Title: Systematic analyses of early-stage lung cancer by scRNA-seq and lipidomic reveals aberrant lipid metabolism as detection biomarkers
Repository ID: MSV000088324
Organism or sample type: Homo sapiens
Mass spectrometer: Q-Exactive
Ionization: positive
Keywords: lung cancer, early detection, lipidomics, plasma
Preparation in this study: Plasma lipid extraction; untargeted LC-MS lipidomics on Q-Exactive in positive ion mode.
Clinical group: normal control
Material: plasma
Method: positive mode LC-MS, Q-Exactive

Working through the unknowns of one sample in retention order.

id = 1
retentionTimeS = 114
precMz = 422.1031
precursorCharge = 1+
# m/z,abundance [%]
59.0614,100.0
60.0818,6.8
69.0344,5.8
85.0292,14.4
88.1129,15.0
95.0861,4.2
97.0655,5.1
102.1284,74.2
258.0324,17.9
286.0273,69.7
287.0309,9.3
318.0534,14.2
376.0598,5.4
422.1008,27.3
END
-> [M+H]+ of C20H20ClNO7, probably O-Des[2-aminoethyl]-O-carboxymethyl dehydroamlodipine, CCOC(=O)c1c(COCC(=O)O)nc(C)c(C(=O)OC)c1-c1ccccc1Cl.

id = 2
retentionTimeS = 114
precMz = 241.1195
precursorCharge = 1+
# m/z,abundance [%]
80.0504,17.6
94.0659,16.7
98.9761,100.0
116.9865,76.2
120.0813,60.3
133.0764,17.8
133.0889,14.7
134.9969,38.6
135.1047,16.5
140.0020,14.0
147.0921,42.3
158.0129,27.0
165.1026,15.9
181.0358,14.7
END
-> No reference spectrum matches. Formula: undetermined. Fragments with one fitting formula: 120.0813 C8H10N+, 94.0659 C6H8N+, 80.0504 C5H6N+. Commonly read as 120.0813 (phenylalanine immonium), though other structures fit.

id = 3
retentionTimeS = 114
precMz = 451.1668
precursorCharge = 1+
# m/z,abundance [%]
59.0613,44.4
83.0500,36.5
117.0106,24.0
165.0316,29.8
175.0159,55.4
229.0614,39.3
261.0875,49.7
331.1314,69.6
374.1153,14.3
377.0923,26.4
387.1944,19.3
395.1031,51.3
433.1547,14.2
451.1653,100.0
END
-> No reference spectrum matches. Formula candidates: C21H28N2O7P+ (97% of fragment height). Fragments with one fitting formula: 59.0613 C2H7N2+.

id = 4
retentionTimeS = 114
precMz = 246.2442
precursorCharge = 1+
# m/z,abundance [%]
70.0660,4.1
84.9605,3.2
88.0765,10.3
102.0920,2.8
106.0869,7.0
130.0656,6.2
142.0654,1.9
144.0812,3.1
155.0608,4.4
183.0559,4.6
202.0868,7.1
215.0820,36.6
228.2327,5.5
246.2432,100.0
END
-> Ion formula C14H32NO2+; adduct and structure open. This scan alone may not settle the call.

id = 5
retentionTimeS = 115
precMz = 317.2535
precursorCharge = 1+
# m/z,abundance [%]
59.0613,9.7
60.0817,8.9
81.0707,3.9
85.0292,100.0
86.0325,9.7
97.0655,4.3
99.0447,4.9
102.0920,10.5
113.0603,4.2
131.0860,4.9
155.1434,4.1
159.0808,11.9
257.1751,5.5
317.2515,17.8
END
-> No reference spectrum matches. Formula: undetermined. Fragments with one fitting formula: 85.0292 C4H5O2+, 60.0817 C3H10N+, 59.0613 C2H7N2+. Commonly read as 85.0292 (the acylcarnitine marker), though other structures fit.

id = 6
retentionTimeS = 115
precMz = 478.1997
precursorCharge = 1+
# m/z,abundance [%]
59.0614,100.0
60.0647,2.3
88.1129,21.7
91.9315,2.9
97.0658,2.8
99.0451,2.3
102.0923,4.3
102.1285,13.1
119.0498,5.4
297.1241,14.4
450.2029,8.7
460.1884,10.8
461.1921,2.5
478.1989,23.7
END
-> Best ion formula, uncertain: C26H28N3O6+. This scan alone may not settle the call.
Annotated peaks: 478.1989: precursor; 460.1884: C26H26N3O5+ (loss of H2O); 450.2029: C25H28N3O5+ (loss of CO); 297.1241: C17H17N2O3+; 119.0498: C8H7O+; 102.1285: C6H16N+; 102.0923: C5H12NO+; 88.1129: C5H14N+; 59.0614: C2H7N2+

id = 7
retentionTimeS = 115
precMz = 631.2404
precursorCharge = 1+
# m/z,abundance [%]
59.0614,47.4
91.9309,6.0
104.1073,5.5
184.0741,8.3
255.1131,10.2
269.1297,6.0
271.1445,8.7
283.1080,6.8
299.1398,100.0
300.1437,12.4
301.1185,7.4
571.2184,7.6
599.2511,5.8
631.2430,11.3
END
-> Best ion formula, uncertain: C33H35N4O9+. Likely class: Tetrapyrroles and derivatives.
Annotated peaks: 631.2430: precursor; 571.2184: C31H31N4O7+ (loss of C2H4O2); 299.1398: C17H19N2O3+; 271.1445: C16H19N2O2+; 269.1297: C16H17N2O2+; 255.1131: C15H15N2O2+; 104.1073: C5H14NO+; 59.0614: C2H7N2+

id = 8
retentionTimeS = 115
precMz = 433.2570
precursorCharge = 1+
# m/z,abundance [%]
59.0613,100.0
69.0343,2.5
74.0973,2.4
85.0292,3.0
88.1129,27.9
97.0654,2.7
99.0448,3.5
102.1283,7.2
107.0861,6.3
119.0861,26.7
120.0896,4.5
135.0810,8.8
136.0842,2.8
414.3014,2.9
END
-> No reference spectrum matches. Formula: undetermined. Fragments with one fitting formula: 119.0861 C9H11+, 107.0861 C8H11+, 102.1283 C6H16N+, 88.1129 C5H14N+, 59.0613 C2H7N2+.

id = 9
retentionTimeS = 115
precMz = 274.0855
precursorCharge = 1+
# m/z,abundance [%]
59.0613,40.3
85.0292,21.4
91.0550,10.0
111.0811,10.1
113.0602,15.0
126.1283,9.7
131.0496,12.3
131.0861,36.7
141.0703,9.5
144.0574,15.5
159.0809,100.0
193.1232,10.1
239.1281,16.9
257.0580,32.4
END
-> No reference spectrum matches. Formula candidates: C10H16N3O4S+ (77% of fragment height). Top candidate: [M+H]+ of C10H15N3O4S. If C10H16N3O4S+: fragment formulas: 144.0574 C8H6N3+, 131.0496 C9H7O+, 126.1283 C8H16N+, 113.0602 C6H9O2+, 111.0811 C7H11O+, 91.0550 C7H7+, 85.0292 C4H5O2+, 59.0613 C2H7N2+.

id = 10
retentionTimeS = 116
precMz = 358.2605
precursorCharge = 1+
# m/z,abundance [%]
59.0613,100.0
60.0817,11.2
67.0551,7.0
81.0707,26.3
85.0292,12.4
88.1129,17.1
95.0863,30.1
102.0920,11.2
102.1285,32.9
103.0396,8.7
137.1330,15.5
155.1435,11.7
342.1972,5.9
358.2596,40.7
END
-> Best ion formula, uncertain: C19H36NO5+. This ion alone may not settle the call.
Annotated peaks: 358.2596: precursor; 155.1435: C10H19O+; 137.1330: C10H17+; 103.0396: C4H7O3+; 102.1285: C6H16N+; 102.0920: C5H12NO+; 95.0863: C7H11+; 88.1129: C5H14N+; 85.0292: C4H5O2+; 81.0707: C6H9+; 67.0551: C5H7+; 60.0817: C3H10N+

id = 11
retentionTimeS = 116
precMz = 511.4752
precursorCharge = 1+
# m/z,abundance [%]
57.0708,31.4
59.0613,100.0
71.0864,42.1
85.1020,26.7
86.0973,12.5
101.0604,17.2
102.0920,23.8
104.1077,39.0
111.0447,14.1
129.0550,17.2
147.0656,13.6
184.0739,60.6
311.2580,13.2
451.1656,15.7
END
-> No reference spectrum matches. Formula: undetermined. Fragments with one fitting formula: 104.1077 C5H14NO+, 86.0973 C5H12N+, 85.1020 C6H13+, 71.0864 C5H11+, 59.0613 C2H7N2+, 57.0708 C4H9+. Commonly read as 104.1077 (choline), though other structures fit.

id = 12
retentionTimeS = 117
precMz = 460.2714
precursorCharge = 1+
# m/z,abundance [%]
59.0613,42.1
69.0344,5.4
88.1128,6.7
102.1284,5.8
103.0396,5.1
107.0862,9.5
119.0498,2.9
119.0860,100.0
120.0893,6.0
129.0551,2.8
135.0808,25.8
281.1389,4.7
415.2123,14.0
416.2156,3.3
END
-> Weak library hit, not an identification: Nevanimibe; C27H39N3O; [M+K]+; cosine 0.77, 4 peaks. Formula: undetermined. Fragments with one fitting formula: 107.0862 C8H11+, 103.0396 C4H7O3+, 102.1284 C6H16N+, 88.1128 C5H14N+, 59.0613 C2H7N2+.

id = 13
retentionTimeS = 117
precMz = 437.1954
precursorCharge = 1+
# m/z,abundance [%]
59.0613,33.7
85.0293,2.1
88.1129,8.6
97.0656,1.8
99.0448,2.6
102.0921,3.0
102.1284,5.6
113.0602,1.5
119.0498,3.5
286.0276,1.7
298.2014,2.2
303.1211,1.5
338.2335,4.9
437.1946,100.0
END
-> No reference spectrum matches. Formula candidates: C22H30KN4O3+ (90% of fragment height). Top candidate: [M+K]+ of C22H30N4O3. If C22H30KN4O3+: fragments: 303.1211 C13H20KN4O2+, 119.0498 C8H7O+, 113.0602 C6H9O2+, 102.1284 C6H16N+, 102.0921 C5H12NO+, 99.0448 C5H7O2+, 97.0656 C6H9O+, 88.1129 C5H14N+, 85.0293 C4H5O2+, 59.0613 C2H7N2+.

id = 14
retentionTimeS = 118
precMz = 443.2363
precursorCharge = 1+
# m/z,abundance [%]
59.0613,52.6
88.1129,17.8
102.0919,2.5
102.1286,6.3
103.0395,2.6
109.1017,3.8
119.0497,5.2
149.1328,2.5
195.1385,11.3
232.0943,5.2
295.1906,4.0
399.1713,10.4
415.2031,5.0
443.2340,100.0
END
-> Best ion formula, uncertain: C28H31N2O3+. This spectrum alone may not be enough to confirm it.
Annotated peaks: 443.2340: precursor; 415.2031: C26H27N2O3+ (loss of C2H4); 399.1713: C25H23N2O3+ (loss of C3H8); 195.1385: C12H19O2+; 149.1328: C11H17+; 119.0497: C8H7O+; 109.1017: C8H13+; 103.0395: C4H7O3+; 102.1286: C6H16N+; 102.0919: C5H12NO+; 88.1129: C5H14N+; 59.0613: C2H7N2+

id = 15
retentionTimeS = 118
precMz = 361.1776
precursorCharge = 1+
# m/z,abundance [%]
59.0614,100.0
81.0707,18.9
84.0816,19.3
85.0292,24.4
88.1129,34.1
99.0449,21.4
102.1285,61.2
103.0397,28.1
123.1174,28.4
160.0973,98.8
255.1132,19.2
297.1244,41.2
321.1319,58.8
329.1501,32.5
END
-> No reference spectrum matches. Formula: undetermined. Fragments with one fitting formula: 123.1174 C9H15+, 103.0397 C4H7O3+, 102.1285 C6H16N+, 88.1129 C5H14N+, 85.0292 C4H5O2+, 84.0816 C5H10N+, 81.0707 C6H9+, 59.0614 C2H7N2+. Commonly read as 84.0816 (lysine or pipecolate immonium), though other structures fit.

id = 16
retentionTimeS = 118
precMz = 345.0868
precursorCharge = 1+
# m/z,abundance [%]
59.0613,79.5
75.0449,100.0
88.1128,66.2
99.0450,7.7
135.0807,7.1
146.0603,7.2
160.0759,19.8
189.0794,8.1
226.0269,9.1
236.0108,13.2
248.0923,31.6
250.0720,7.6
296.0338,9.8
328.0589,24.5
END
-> Best ion formula, uncertain: C14H18ClN2O6+. This ion alone may not settle the call.
Annotated peaks: 328.0589: C14H15ClNO6+ (loss of NH3); 296.0338: C13H11ClNO5+ (loss of CH7NO); 250.0720: C12H12NO5+ (loss of C2H6ClNO); 248.0923: C13H14NO4+ (loss of CH4ClNO2); 236.0108: C11H7ClNO3+; 226.0269: C10H9ClNO3+; 189.0794: C8H14ClN2O+; 160.0759: C10H10NO+; 146.0603: C9H8NO+; 135.0807: C9H11O+; 99.0450: C5H7O2+; 88.1128: C5H14N+; 75.0449: C3H7O2+; 59.0613: C2H7N2+

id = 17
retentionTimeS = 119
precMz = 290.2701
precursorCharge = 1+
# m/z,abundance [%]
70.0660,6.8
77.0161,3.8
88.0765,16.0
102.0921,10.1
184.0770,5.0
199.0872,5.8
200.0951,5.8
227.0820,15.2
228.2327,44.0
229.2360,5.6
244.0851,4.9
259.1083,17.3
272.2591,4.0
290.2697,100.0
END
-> [M+H]+ of C16H35NO3; probably 2-[decyl-[2-(2-hydroxyethoxy)ethyl]amino]ethanol, CCCCCCCCCCN(CCO)CCOCCO or a near isomer.
Annotated peaks: 290.2697: precursor; 272.2591: C16H34NO2+ (loss of H2O); 228.2327: C14H30NO+ (loss of C2H6O2); 102.0921: C5H12NO+; 88.0765: C4H10NO+; 70.0660: C4H8N+
Chance of each structure for C16H35NO3 [M+H]+: 2-[decyl-[2-(2-hydroxyethoxy)ethyl]amino]ethanol, CCCCCCCCCCN(CCO)CCOCCO, p=0.72; something else, p=0.28

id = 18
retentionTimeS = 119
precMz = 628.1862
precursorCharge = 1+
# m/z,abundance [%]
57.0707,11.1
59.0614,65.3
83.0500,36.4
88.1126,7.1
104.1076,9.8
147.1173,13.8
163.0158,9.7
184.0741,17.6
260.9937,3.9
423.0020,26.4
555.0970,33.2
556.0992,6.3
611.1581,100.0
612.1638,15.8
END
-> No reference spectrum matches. Formula: undetermined. Fragments with one fitting formula: 104.1076 C5H14NO+, 88.1126 C5H14N+, 59.0614 C2H7N2+, 57.0707 C4H9+.

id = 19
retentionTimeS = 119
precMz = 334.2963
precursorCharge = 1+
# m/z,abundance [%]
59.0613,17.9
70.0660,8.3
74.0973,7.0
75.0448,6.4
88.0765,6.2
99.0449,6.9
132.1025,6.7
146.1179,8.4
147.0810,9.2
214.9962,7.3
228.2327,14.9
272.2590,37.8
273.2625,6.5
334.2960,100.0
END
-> Best ion formula, uncertain: C18H40NO4+.
Annotated peaks: 334.2960: precursor; 272.2590: C16H34NO2+ (loss of C2H6O2); 228.2327: C14H30NO+; 146.1179: C7H16NO2+; 132.1025: C6H14NO2+; 99.0449: C5H7O2+; 88.0765: C4H10NO+; 75.0448: C3H7O2+; 74.0973: C4H12N+; 70.0660: C4H8N+
Chance of each structure: CCCCCCCCCC[N+](CCO)(CCO)CCOCCO as [M]+ (in silico), p=0.12; 2-[2-[decyl-[2-(2-hydroxyethoxy)ethyl]amino]ethoxy]ethanol, CCCCCCCCCCN(CCOCCO)CCOCCO as [M+H]+, p=0.07; something else, p=0.81

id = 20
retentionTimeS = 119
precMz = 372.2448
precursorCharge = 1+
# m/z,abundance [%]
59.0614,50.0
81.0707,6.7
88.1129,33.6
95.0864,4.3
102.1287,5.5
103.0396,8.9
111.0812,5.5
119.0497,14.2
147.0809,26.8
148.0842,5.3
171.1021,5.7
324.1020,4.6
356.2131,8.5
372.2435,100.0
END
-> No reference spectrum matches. Formula: undetermined. Fragments with one fitting formula: 103.0396 C4H7O3+, 102.1287 C6H16N+, 95.0864 C7H11+, 88.1129 C5H14N+, 81.0707 C6H9+, 59.0614 C2H7N2+.

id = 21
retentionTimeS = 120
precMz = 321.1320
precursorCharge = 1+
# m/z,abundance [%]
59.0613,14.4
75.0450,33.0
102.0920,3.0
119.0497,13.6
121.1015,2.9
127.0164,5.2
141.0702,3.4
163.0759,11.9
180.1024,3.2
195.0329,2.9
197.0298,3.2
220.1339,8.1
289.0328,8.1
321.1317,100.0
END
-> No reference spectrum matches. Formula: undetermined. Neutral losses: C6H12O6 to 141.0702. Fragments with one fitting formula: 75.0450 C3H7O2+, 59.0613 C2H7N2+.

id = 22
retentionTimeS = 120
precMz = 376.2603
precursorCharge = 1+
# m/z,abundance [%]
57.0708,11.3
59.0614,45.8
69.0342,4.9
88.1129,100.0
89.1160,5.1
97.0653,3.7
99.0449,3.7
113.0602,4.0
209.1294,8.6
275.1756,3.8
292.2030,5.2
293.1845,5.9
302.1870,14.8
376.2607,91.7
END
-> Likely formula C21H33N3O3 ([M+H]+, ion C21H34N3O3+). This scan alone may not settle the call.
Annotated peaks: 376.2607: precursor; 302.1870: C17H24N3O2+ (loss of C4H10O); 292.2030: C16H26N3O2+ (loss of C5H8O); 209.1294: C11H17N2O2+; 113.0602: C6H9O2+; 88.1129: C5H14N+; 69.0342: C4H5O+; 59.0614: C2H7N2+; 57.0708: C4H9+
Chance of each structure for C21H33N3O3 [M+H]+: CC(C)(C)C(=O)Nc1cc(NC(=O)C(C)(C)C)cc(NC(=O)C(C)(C)C)c1, p=0.29; CC(C)(C)C(=O)c1c(N)c(C(=O)C(C)(C)C)c(N)c(C(=O)C(C)(C)C)c1N, p=0.06; CC(C)(C)C(=O)Nc1cccc(NC(=O)C(C)(C)C)c1NC(=O)C(C)(C)C, p=0.04; CC(C)CC(=O)Nc1cc(NC(=O)C(C)(C)C)cc(NC(=O)C(C)(C)C)c1, p=0.03; something else, p=0.58

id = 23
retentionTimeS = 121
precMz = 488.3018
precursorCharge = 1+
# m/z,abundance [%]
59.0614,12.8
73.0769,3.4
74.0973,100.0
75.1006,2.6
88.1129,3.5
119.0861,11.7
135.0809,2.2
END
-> Tentatively glycocholic acid, CC(CCC(=O)NCC(=O)O)C1CCC2C3C(O)CC4CC(O)CCC4(C)C3CC(O)C12C (C26H43NO6, [M+Na]+). This ion alone may not settle the call.
Annotated peaks: 119.0861: C9H11+; 74.0973: C4H12N+

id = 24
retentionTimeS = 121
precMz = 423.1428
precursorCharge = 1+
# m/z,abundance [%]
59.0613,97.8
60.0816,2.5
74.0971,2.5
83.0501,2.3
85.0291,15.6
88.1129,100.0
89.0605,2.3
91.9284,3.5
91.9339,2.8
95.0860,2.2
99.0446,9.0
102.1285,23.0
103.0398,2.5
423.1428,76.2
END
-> Ion formula C22H24NaO7+; adduct and structure open. This ion alone may not settle the call. Some main peaks are unassigned, so the spectrum may be mixed.

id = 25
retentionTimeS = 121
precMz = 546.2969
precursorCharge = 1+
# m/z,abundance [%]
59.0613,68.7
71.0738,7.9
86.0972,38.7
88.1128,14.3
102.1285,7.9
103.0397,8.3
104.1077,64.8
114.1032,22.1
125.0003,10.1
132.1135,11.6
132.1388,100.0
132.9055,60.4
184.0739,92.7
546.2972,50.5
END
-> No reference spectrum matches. Formula candidates: C32H40N3O5+ (89% of fragment height). Fragments with one fitting formula: 132.1388 C7H18NO+, 132.1135 C5H14N3O+, 104.1077 C5H14NO+, 103.0397 C4H7O3+, 102.1285 C6H16N+, 88.1128 C5H14N+, 86.0972 C5H12N+, 59.0613 C2H7N2+. Commonly read as 104.1077 (choline), though other structures fit.

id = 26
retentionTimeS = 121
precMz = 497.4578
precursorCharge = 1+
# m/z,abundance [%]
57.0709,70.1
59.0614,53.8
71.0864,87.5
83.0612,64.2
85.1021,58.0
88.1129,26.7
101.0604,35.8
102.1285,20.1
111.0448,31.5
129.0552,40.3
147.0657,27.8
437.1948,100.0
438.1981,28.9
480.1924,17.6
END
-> Best ion formula, uncertain: C31H61O4+.
Annotated peaks: 147.0657: C6H11O4+; 129.0552: C6H9O3+; 111.0448: C6H7O2+; 101.0604: C5H9O2+; 85.1021: C6H13+; 71.0864: C5H11+; 57.0709: C4H9+

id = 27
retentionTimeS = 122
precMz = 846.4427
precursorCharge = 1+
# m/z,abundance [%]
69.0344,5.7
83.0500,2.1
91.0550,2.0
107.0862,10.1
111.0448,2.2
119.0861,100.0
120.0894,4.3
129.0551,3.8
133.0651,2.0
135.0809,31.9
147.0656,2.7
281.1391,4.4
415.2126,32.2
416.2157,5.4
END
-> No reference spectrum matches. Formula: undetermined. Fragments with one fitting formula: 119.0861 C9H11+, 107.0862 C8H11+.

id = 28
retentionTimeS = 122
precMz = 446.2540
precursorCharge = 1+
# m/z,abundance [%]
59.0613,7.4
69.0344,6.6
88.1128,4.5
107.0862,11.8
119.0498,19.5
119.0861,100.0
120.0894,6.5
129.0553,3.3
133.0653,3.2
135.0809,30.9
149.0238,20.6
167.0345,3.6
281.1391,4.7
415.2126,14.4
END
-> Likely formula C25H32O6 ([M+NH4]+, ion C25H36NO6+). This scan alone may not settle the call.
Annotated peaks: 415.2126: C24H31O6+ (loss of CH5N); 281.1391: C15H21O5+; 149.0238: C8H5O3+; 135.0809: C9H11O+; 119.0861: C9H11+; 119.0498: C8H7O+; 107.0862: C8H11+; 69.0344: C4H5O+
Chance of each structure for C25H32O6 [M+NH4]+: Cc1ccc(C2OC(C(O)CO)C3OC(c4ccc(C)c(C)c4)OC(C)C3O2)cc1C, p=0.12; Cc1ccc(C2OC3COC(c4ccc(C(C)C)cc4)OC3C(C(O)CO)O2)cc1C, p=0.08; Cc1ccc(C2OCC3OC(c4ccc(C(C)C)cc4)OC(C(O)CO)C3O2)cc1C, p=0.05; something else, p=0.75

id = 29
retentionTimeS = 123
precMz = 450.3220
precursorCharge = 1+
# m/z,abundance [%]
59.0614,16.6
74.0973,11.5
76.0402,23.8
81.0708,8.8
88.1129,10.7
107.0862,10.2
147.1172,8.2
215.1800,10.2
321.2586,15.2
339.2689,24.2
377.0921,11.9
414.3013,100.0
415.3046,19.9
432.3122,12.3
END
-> [M+H]+ of C26H43NO5: Glycoursodeoxycholic acid, CC(CCC(=O)NCC(=O)O)C1CCC2C3C(O)CC4CC(O)CCC4(C)C3CCC12C, or an isomer much like it. This scan alone may not settle the call.
Annotated peaks: 432.3122: C26H42NO4+ (loss of H2O); 414.3013: C26H40NO3+ (loss of 2 H2O); 339.2689: C24H35O+; 321.2586: C24H33+; 215.1800: C16H23+; 147.1172: C11H15+; 107.0862: C8H11+; 88.1129: C5H14N+; 81.0708: C6H9+; 76.0402: C2H6NO2+; 74.0973: C4H12N+
Chance of each structure for C26H43NO5 [M+H]+: Glycoursodeoxycholic acid, CC(CCC(=O)NCC(=O)O)C1CCC2C3C(O)CC4CC(O)CCC4(C)C3CCC12C, p=0.28; something else, p=0.72
